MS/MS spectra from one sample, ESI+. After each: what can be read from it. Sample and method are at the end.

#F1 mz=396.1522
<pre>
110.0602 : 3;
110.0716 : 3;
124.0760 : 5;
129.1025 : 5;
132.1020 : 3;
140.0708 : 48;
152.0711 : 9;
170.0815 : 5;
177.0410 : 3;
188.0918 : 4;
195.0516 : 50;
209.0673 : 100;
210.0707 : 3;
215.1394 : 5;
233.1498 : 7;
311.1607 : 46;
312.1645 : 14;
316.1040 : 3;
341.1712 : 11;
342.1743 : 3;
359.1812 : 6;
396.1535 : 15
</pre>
Fragments with one fitting formula: 170.0815 C8H12NO3+, 152.0711 C8H10NO2+, 140.0708 C7H10NO2+. Ranked ion formulas (unconfirmed): C14H27N3O8P+, score 0.20. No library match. Retention 0.6 min.

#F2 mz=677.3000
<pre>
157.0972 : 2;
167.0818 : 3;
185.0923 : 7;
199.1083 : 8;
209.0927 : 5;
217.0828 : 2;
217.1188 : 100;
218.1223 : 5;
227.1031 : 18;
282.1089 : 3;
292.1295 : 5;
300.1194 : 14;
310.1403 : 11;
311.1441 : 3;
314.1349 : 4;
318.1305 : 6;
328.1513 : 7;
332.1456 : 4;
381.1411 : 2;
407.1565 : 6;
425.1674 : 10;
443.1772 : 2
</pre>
No formula scored well. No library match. Retention 0.9 min.

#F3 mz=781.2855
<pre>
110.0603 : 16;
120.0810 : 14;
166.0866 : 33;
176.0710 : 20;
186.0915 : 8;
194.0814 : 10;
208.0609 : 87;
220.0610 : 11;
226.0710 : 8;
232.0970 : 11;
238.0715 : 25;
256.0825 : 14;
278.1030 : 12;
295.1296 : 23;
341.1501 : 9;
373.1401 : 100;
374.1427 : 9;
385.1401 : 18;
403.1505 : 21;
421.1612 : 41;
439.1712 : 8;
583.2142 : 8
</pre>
Fragments with one fitting formula: 120.0810 C8H10N+, 110.0603 C6H8NO+. No formula scored well. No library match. Retention 1.6 min.

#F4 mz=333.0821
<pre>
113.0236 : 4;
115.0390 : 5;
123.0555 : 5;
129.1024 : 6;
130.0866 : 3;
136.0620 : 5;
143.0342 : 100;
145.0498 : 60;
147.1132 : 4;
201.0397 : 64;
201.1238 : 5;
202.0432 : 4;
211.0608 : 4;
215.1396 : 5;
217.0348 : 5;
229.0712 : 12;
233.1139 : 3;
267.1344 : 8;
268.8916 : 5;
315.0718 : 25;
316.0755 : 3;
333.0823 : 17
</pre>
Precursor loses H2O to 315.0718, C5H8O4 to 201.0397. Fragments with one fitting formula: 129.1024 C6H13N2O+, 115.0390 C5H7O3+. Ranked ion formulas (unconfirmed): C14H13N4O6+, score 0.14. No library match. Retention 0.6 min.

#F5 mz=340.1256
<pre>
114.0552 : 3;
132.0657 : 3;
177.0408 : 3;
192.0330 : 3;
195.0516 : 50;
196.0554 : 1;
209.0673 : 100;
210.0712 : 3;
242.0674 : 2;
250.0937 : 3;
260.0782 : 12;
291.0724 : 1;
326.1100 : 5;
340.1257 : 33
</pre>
Tentatively Kanagawamicin, COC(=O)c1cn(C2OC(CO)C(O)C2N)c2nc(N)[nH]c(=O)c12 (C13H17N5O6, [M+H]+). Estimated probability 0.50. Retention 0.6 min.
Candidates for C13H17N5O6 [M+H]+, with the chance of each: 0.50 Kanagawamicin, COC(=O)c1cn(C2OC(CO)C(O)C2N)c2nc(N)[nH]c(=O)c12 | 0.50 not listed
Peak assignments: 195.0516 C7H7N4O3+ loss of C6H11NO3 | 209.0673 C8H9N4O3+ loss of C5H9NO3 | 260.0782 C11H10N5O3+ loss of C2H8O3 | 326.1100 C12H16N5O6+ loss of CH2 | 340.1257 C13H18N5O6+ precursor

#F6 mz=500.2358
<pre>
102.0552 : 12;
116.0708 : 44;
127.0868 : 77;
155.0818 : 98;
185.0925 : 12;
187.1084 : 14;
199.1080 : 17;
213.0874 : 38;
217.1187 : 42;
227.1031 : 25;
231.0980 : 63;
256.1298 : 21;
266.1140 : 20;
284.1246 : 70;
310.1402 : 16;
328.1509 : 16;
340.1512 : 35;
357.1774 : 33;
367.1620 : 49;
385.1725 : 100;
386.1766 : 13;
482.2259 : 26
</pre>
Tentative composition C21H34N5O9+. Estimated probability 0.60. Retention 0.6 min.
Peak assignments: 102.0552 C4H8NO2+ | 116.0708 C5H10NO2+ | 127.0868 C6H11N2O+ | 155.0818 C7H11N2O2+ | 185.0925 C8H13N2O3+ | 187.1084 C8H15N2O3+ | 199.1080 C9H15N2O3+ | 213.0874 C9H13N2O4+ | 217.1187 C9H17N2O4+ | 227.1031 C10H15N2O4+ | 231.0980 C9H15N2O5+ | 256.1298 C11H18N3O4+ | 266.1140 C12H16N3O4+ | 284.1246 C12H18N3O5+ | 310.1402 C14H20N3O5+ loss of C7H14N2O4 | 328.1509 C14H22N3O6+ loss of C7H12N2O3 | 340.1512 C15H22N3O6+ loss of C6H12N2O3 | 357.1774 C15H25N4O6+ loss of C6H9NO3 | 367.1620 C16H23N4O6+ loss of C5H11NO3 | 385.1725 C16H25N4O7+ loss of C5H9NO2 | 482.2259 C21H32N5O8+ loss of H2O

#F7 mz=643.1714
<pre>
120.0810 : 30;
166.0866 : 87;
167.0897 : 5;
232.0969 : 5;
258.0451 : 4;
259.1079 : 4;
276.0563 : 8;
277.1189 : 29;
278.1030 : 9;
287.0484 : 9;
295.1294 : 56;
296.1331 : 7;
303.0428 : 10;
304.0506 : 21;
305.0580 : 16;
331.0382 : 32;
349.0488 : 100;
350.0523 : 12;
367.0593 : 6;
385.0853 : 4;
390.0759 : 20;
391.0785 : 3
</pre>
Fragments with one fitting formula: 120.0810 C8H10N+. Commonly read as 120.0810 (phenylalanine immonium), though other structures fit. Ranked ion formulas (unconfirmed): C37H27N2O9+, score 0.10. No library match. Retention 1.6 min.

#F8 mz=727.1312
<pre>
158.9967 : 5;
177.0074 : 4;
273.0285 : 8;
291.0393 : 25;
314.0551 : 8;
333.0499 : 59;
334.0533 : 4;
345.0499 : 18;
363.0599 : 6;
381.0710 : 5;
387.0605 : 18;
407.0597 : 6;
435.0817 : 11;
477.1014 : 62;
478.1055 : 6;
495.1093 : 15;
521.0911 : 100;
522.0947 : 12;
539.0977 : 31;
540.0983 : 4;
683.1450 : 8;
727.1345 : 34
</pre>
Ranked ion formulas (unconfirmed): C25H31N2O23+, score 0.16. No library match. Retention 0.6 min.

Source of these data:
Species: Streptomyces sp.
Instrument: Q Exactive
Sample: method: C18 reversed phase, positive mode DDA, Q Exactive; extract: methanol; time: 14 days; material: culture extract; medium: ISP-2 agar
Study: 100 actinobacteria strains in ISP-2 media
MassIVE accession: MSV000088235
